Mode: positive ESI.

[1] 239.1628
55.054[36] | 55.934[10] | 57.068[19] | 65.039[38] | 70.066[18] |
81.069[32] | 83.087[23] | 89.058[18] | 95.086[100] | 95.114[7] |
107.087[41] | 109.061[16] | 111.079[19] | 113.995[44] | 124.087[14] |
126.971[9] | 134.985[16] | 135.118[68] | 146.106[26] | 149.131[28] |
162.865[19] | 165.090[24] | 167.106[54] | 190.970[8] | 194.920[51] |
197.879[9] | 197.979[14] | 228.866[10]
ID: By mass alone: 95.086 C7H11+, 89.058 C4H9O2+, 83.087 C6H11+, 65.039 C5H5+, 57.068 C4H9+, 55.054 C4H7+. RT = 30.1 min

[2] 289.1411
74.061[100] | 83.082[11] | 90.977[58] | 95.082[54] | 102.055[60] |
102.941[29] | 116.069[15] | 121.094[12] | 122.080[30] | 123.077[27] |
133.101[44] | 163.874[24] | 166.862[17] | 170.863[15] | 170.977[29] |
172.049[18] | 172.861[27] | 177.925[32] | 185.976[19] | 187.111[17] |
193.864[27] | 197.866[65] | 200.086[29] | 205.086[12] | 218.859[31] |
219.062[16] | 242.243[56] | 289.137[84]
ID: By mass alone: 133.101 C10H13+, 122.080 C4H12NO3+, 102.055 C4H8NO2+, 74.061 C3H8NO+. RT = 29.8 min

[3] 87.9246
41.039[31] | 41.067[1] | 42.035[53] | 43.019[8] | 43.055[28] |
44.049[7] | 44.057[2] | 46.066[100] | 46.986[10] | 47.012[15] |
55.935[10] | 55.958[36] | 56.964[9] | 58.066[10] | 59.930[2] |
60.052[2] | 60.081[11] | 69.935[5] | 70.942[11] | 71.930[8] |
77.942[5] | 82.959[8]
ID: Not annotated. RT = 30.2 min

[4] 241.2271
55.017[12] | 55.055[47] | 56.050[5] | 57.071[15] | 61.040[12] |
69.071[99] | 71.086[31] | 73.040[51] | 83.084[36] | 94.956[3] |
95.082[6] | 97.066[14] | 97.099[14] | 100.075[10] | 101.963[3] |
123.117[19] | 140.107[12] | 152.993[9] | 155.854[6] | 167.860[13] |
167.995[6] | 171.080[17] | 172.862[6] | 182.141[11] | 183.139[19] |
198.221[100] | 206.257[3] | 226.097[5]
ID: Best ion formula, uncertain: C14H29N2O+. RT = 29.7 min.
Peaks:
m/z 55.017 C3H3O+
m/z 55.055 C4H7+
m/z 56.050 C3H6N+
m/z 69.071 C5H9+
m/z 71.086 C5H11+
m/z 73.040 C2H5N2O+
m/z 83.084 C6H11+
m/z 97.066 C6H9O+
m/z 100.075 C5H10NO+
m/z 123.117 C9H15+
m/z 140.107 C8H14NO+
m/z 198.221 C13H28N+ loss of HNCO

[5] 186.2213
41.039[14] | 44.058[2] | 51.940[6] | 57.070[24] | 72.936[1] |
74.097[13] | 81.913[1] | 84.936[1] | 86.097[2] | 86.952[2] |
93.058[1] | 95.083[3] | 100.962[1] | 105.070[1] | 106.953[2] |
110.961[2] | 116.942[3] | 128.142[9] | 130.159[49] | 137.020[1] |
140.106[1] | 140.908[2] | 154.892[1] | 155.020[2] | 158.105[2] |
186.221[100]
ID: Best ion formula, uncertain: C12H28N+. The call may need more than this one scan. RT = 30.0 min.
Peaks:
m/z 41.039 C3H5+
m/z 57.070 C4H9+
m/z 74.097 C4H12N+
m/z 130.159 C8H20N+ loss of C4H8
m/z 186.221 precursor

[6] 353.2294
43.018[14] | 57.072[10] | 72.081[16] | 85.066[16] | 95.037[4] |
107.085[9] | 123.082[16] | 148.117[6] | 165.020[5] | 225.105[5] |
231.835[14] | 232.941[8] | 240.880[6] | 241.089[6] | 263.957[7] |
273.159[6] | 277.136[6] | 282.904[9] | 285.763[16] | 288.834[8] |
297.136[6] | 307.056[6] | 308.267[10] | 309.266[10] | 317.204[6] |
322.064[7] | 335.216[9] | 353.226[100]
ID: By mass alone: 123.082 C8H11O+, 85.066 C5H9O+, 72.081 C4H10N+, 43.018 C2H3O+. RT = 29.7 min

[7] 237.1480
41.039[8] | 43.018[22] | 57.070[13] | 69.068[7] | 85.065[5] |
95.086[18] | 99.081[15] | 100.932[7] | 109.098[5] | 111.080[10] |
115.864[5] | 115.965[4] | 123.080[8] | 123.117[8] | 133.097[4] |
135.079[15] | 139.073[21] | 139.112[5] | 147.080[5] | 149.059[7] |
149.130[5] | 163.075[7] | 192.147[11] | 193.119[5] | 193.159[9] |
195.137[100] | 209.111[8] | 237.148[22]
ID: C14H21O3+; most likely C14H20O3 as [M+H]+. No structure assigned. RT = 30.0 min.
Peaks:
m/z 41.039 C3H5+
m/z 43.018 C2H3O+
m/z 57.070 C4H9+
m/z 85.065 C5H9O+
m/z 95.086 C7H11+
m/z 99.081 C6H11O+
m/z 111.080 C7H11O+
m/z 123.080 C8H11O+
m/z 123.117 C9H15+
m/z 139.112 C9H15O+ loss of C5H6O2
m/z 147.080 C10H11O+ loss of C4H10O2
m/z 149.059 C9H9O2+ loss of C5H12O
m/z 163.075 C10H11O2+ loss of C4H10O
m/z 193.159 C13H21O+ loss of CO2
m/z 195.137 C12H19O2+ loss of C2H2O
m/z 237.148 precursor

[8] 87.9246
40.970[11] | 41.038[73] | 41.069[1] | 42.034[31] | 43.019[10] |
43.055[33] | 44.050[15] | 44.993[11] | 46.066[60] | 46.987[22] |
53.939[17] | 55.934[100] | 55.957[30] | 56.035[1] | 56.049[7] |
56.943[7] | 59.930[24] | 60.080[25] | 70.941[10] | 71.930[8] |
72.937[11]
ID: Mass differences fit CO to 59.930. RT = 29.8 min

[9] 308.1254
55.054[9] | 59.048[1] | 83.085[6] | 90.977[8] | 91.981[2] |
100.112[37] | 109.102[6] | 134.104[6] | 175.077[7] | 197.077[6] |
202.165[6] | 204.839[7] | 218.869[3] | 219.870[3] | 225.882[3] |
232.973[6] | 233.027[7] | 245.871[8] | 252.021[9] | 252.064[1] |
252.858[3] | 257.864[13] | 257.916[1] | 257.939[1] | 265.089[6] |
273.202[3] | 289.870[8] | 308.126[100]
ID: By mass alone: 109.102 C8H13+, 100.112 C6H14N+, 83.085 C6H11+, 55.054 C4H7+. RT = 29.9 min

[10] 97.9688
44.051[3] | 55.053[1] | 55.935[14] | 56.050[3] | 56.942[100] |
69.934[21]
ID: Likely inorganic or metal-containing ion. RT = 29.8 min

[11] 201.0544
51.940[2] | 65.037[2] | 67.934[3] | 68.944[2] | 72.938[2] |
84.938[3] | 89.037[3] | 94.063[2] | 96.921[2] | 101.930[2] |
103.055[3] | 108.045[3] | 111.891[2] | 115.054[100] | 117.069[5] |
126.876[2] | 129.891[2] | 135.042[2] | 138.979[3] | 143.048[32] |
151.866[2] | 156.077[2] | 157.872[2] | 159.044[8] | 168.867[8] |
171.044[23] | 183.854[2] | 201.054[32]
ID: Composition C12H9O3+; not identified further. Likely class: Benzodioxoles. RT = 30.0 min.
Peaks:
m/z 115.054 C9H7+ loss of C3H2O3
m/z 117.069 C9H9+ loss of C3O3
m/z 143.048 C10H7O+ loss of C2H2O2
m/z 159.044 C10H7O2+ loss of C2H2O
m/z 171.044 C11H7O2+ loss of CH2O
m/z 201.054 precursor
Chance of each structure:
Piperic Acid, O=C(O)C=CC=Cc1ccc2c(c1)OCO2 as [M+H-H2O]+ (30%)
4-(1,3-benzodioxol-5-ylmethylidene)cyclobut-2-en-1-one, O=C1C=CC1=Cc1ccc2c(c1)OCO2 as [M+H]+ (3%)
something else (67%)

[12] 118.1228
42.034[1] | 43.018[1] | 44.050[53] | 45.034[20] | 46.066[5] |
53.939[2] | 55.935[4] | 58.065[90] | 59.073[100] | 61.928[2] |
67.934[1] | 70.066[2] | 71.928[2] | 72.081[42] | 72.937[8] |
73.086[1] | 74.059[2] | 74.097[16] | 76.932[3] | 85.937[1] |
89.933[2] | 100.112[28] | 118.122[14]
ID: [M+H]+ of C6H15NO, probably N,N-Diethylethanolamine, CCN(CC)CCO. Likely class: Organonitrogen compounds. RT = 29.7 min.
Peaks:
m/z 44.050 C2H6N+ loss of C4H10O
m/z 45.034 C2H5O+ loss of C4H11N
m/z 46.066 C2H8N+ loss of C4H8O
m/z 58.065 C3H8N+ loss of C3H8O
m/z 72.081 C4H10N+ loss of C2H6O
m/z 74.097 C4H12N+ loss of C2H4O
m/z 100.112 C6H14N+ loss of H2O
m/z 118.122 precursor
Chance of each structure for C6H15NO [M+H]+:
N,N-Diethylethanolamine, CCN(CC)CCO (80%)
something else (20%)

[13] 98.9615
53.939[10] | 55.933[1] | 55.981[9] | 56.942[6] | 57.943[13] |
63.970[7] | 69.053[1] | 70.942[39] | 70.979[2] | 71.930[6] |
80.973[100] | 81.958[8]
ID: Likely inorganic or metal-containing ion. RT = 30.1 min

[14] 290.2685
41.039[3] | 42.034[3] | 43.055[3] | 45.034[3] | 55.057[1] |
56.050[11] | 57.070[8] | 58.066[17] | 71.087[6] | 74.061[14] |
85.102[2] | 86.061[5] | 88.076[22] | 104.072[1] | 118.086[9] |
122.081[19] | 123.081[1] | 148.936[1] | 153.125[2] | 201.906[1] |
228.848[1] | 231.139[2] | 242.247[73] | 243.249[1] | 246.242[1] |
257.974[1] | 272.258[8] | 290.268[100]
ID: C16H36NO3+; most likely C16H35NO3 as [M+H]+. No structure assigned. Likely class: Organonitrogen compounds. RT = 29.6 min.
Peaks:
m/z 41.039 C3H5+
m/z 56.050 C3H6N+
m/z 57.070 C4H9+
m/z 58.066 C3H8N+
m/z 71.087 C5H11+
m/z 74.061 C3H8NO+
m/z 86.061 C4H8NO+
m/z 88.076 C4H10NO+
m/z 118.086 C5H12NO2+
m/z 122.081 C4H12NO3+
m/z 242.247 C15H32NO+ loss of CH4O2
m/z 272.258 C16H34NO2+ loss of H2O
m/z 290.268 precursor
Chance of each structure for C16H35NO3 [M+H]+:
N,N-bis(2-hydroxyethyl)dodecan-1-amine oxide, CCCCCCCCCCCC[N+]([O-])(CCO)CCO (49%)
something else (51%)

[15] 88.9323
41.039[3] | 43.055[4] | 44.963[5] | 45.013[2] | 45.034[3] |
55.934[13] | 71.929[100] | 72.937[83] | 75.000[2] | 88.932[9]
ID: Likely inorganic or metal-containing ion. RT = 30.2 min

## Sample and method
Organism or sample type: Homo sapiens
Instrument: 6545 Q-TOF LC/MS
Dataset: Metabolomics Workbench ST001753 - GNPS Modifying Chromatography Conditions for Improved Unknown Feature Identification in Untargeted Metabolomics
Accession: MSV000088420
